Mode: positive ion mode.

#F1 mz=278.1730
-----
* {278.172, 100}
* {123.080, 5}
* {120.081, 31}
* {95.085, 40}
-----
Small ions: 123.080 C8H11O+, 120.081 C8H10N+, 95.085 C7H11+. It comes off at 2.7 min.

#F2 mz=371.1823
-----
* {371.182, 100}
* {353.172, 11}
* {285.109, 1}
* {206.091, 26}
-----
Tentative composition C20H28NaO5+. A better scan would help confirm this. Confidence 0.80. It comes off at 3.7 min.
Annotated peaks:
- 285.109 C15H18NaO4+ (loss of C5H10O)
- 353.172 C20H26NaO4+ (loss of H2O)
- 371.182 C20H28NaO5+ precursor

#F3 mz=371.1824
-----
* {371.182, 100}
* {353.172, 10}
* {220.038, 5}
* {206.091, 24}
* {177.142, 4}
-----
Tentative composition C20H28NaO5+. Confidence 0.89. It comes off at 3.9 min.
Annotated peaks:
- 353.172 C20H26NaO4+ (loss of H2O)
- 371.182 C20H28NaO5+ precursor

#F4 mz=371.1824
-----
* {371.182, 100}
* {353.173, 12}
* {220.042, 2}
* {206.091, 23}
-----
Tentative composition C20H28NaO5+. Confidence 0.81. It comes off at 3.8 min.
Annotated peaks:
- 353.173 C20H26NaO4+ (loss of H2O)
- 371.182 C20H28NaO5+ precursor

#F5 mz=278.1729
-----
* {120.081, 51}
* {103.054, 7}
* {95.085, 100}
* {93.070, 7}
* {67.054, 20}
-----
Small ions: 95.085 C7H11+, 93.070 C7H9+, 67.054 C5H7+. It comes off at 2.6 min.

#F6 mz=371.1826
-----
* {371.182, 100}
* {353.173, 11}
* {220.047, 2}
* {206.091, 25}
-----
Tentative composition C20H28NaO5+. Confidence 0.89. It comes off at 3.6 min.
Annotated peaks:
- 353.173 C20H26NaO4+ (loss of H2O)
- 371.182 C20H28NaO5+ precursor

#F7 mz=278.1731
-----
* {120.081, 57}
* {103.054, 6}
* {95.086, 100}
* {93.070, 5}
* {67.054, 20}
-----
Small ions: 120.081 C8H10N+, 103.054 C8H7+, 95.086 C7H11+, 67.054 C5H7+. It comes off at 2.7 min.

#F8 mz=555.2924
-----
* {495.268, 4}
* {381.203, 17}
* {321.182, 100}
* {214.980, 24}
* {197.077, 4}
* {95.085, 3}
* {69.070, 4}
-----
Tentative composition C30H44NaO8+. Confidence 0.83. It comes off at 5.8 min.
Chance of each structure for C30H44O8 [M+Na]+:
- Cochlioquinone A, CCC(C)C(OC(C)=O)C(C)C1=CC(=O)C2=C(OC3(C)CCC4OC(C(C)(C)O)CCC4(C)C3C2O)C1=O, p=0.12
- CCCC(O)C(O)C=CC(=O)OC1CC2C(C=C(C)C(=O)C3(OC(C)=O)CC(C)C(O)C3C=C1C)C2(C)C, p=0.06
- C=C1C=CC(OC(=O)C(CC)OC(=O)CCC)C(C)(O)C2OC(C1)C1C(=C)CCC(C(C)COC(C)=O)C12 (in silico), p=0.04
- C=C1CC2OC(C3C(C(C)COC(C)=O)CCC(=C)C23)C(C)(OC(=O)C(CC)OC(=O)CCC)CCC1=O (in silico), p=0.04
- none of these, p=0.74
Annotated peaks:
- 197.077 C8H14NaO4+
- 214.980 C5H4NaO8+
- 321.182 C20H26NaO2+
- 381.203 C22H30NaO4+ (loss of C8H14O4)

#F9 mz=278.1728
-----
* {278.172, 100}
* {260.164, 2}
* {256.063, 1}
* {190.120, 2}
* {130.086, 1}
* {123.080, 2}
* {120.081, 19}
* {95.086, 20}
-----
Small ions: 130.086 C6H12NO2+, 95.086 C7H11+. It comes off at 2.7 min.

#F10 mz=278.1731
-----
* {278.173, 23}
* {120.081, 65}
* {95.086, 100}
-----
Small ions: 120.081 C8H10N+, 95.086 C7H11+. It comes off at 2.6 min.

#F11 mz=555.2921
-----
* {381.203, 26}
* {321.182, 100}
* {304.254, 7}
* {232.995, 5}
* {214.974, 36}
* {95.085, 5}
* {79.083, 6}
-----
Tentative composition C30H44NaO8+. Confidence 0.86. It comes off at 5.8 min.
Annotated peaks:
- 95.085 C7H11+
- 321.182 C20H26NaO2+
- 381.203 C22H30NaO4+ (loss of C8H14O4)

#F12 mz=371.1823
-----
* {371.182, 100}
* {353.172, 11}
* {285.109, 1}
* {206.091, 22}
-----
Tentative composition C20H28NaO5+. A better scan would help confirm this. Confidence 0.80. It comes off at 3.7 min.
Annotated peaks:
- 285.109 C15H18NaO4+ (loss of C5H10O)
- 353.172 C20H26NaO4+ (loss of H2O)
- 371.182 C20H28NaO5+ precursor

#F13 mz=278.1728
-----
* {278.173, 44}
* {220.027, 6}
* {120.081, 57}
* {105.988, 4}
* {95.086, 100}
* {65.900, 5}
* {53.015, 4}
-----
Small ions: 95.086 C7H11+. It comes off at 2.7 min.

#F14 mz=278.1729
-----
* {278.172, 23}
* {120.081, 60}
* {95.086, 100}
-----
Small ions: 95.086 C7H11+. It comes off at 2.6 min.

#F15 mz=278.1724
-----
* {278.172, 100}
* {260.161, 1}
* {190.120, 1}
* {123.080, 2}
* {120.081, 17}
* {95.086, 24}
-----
Small ions: 123.080 C8H11O+, 95.086 C7H11+. Tentative formulas, best first: C14H25NNaO3+ 0.14. It comes off at 2.6 min.

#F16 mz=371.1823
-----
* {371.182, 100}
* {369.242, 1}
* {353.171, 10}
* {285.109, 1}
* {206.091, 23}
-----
Tentative composition C20H28NaO5+. A better scan would help confirm this. Confidence 0.80. It comes off at 3.7 min.
Annotated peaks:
- 285.109 C15H18NaO4+ (loss of C5H10O)
- 371.182 C20H28NaO5+ precursor

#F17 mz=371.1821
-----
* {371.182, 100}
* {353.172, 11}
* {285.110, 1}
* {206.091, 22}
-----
Tentative composition C20H28NaO5+. A better scan would help confirm this. Confidence 0.80. It comes off at 3.7 min.
Annotated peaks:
- 353.172 C20H26NaO4+ (loss of H2O)
- 371.182 C20H28NaO5+ precursor

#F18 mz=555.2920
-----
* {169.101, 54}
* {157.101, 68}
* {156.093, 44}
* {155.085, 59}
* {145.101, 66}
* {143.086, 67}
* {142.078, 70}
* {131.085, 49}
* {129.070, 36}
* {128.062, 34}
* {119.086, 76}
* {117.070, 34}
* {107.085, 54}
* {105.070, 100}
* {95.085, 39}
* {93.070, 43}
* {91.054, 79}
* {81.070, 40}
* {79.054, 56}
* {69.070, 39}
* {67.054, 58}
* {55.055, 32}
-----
Ion C30H44NaO8+, likely [M+Na]+ of C30H44O8; structure open. Likely class: Prenol lipids. Confidence 0.78. It comes off at 5.8 min.
Annotated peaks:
- 55.055 C4H7+
- 67.054 C5H7+
- 69.070 C5H9+
- 79.054 C6H7+
- 81.070 C6H9+
- 91.054 C7H7+
- 93.070 C7H9+
- 95.085 C7H11+
- 105.070 C8H9+
- 107.085 C8H11+
- 117.070 C9H9+
- 119.086 C9H11+
- 128.062 C10H8+•
- 129.070 C10H9+
- 131.085 C10H11+
- 142.078 C11H10+•
- 143.086 C11H11+
- 145.101 C11H13+
- 155.085 C12H11+
- 156.093 C12H12+•
- 157.101 C12H13+
- 169.101 C13H13+

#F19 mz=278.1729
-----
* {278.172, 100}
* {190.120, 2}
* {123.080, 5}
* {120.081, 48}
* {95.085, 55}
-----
Small ions: 123.080 C8H11O+, 95.085 C7H11+. It comes off at 2.6 min.

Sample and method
Preparation in this study: LC-accurate mass MS/MS in positive ESI mode with a PFP column; mixtures of compound standards.
This injection: method: positive ESI, PFP column; run type: standard; material: mixture of reference compounds (metabolites and exposome chemicals)
Data set: 2022 CASMI Contest - Raw Data
Tags: CASMI Metabolomics
